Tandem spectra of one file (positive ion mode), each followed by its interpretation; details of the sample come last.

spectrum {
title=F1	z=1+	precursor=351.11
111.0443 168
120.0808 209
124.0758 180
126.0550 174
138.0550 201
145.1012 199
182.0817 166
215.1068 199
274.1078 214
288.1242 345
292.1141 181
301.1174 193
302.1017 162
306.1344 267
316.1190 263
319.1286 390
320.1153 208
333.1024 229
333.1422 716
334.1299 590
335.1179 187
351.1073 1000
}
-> Small ions: 145.1012 C11H13+, 120.0808 C8H10N+. Possible markers: 120.0808 (phenylalanine immonium). Formula: undetermined. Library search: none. Eluted at 204 s.

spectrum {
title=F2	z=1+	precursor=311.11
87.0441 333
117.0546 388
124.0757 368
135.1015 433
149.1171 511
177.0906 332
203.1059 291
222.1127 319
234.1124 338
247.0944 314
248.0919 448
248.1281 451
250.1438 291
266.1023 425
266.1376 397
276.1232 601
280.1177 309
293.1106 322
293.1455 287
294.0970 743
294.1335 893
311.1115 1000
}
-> Small ions: 149.1171 C7H17O3+, 135.1015 C6H15O3+, 117.0546 C5H9O3+, 87.0441 C4H7O2+. Formula: undetermined. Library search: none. Eluted at 204 s.

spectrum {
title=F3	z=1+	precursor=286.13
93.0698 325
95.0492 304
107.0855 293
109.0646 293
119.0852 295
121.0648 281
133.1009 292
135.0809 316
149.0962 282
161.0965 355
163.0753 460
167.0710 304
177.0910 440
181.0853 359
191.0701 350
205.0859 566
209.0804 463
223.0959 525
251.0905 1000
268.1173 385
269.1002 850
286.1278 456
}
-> Small ions: 133.1009 C10H13+, 119.0852 C9H11+, 107.0855 C8H11+, 93.0698 C7H9+. Formula: undetermined. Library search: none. Eluted at 206 s.

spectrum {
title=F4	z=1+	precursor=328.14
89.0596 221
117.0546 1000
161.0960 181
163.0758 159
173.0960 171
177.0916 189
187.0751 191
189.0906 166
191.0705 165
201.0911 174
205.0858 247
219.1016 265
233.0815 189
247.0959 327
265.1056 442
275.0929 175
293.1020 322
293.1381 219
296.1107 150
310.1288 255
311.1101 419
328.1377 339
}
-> Small ions: 117.0546 C5H9O3+, 89.0596 C4H9O2+. Possible markers: 89.0596 (polyethylene glycol unit). Formula: undetermined. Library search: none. Eluted at 212 s.

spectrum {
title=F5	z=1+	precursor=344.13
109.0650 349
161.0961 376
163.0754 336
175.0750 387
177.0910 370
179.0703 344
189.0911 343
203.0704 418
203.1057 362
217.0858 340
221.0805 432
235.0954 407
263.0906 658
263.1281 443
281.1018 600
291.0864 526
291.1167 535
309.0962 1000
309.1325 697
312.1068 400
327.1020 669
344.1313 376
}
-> Reads as calcium adduct ion (CaC18H24O4+). Eluted at 213 s.

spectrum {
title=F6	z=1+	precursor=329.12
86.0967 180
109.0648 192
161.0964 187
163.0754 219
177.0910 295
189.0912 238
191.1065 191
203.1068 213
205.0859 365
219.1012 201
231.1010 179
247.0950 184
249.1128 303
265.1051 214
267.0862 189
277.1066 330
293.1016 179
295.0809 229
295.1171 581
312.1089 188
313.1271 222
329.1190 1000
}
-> Small ions: 86.0967 C5H12N+. Possible markers: 86.0967 (leucine or isoleucine immonium). Formula: undetermined. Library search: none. Eluted at 222 s.

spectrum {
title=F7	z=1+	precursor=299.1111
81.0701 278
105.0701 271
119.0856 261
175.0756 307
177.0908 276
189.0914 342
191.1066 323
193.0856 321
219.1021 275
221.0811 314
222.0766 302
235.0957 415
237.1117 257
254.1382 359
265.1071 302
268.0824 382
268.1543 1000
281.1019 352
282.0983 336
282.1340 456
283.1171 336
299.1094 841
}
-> Small ions: 119.0856 C9H11+, 105.0701 C8H9+, 81.0701 C6H9+. Formula: undetermined. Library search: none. Eluted at 222 s.

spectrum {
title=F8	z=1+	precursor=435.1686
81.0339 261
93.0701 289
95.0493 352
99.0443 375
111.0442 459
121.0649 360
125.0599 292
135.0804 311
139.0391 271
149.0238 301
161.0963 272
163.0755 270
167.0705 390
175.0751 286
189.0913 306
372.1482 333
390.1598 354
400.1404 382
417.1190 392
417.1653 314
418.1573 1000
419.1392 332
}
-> Small ions: 93.0701 C7H9+. Formula: undetermined. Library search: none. Eluted at 225 s.

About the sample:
Source given for the study: environmental samples
Instrument: Q Exactive
Preparation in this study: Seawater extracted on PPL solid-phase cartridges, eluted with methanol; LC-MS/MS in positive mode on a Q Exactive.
Sample metadata: extract: PPL solid-phase extraction; method: positive mode; material: seawater dissolved organic matter
Project: Marine DOM Hawaii K-Bay Survey
Tags: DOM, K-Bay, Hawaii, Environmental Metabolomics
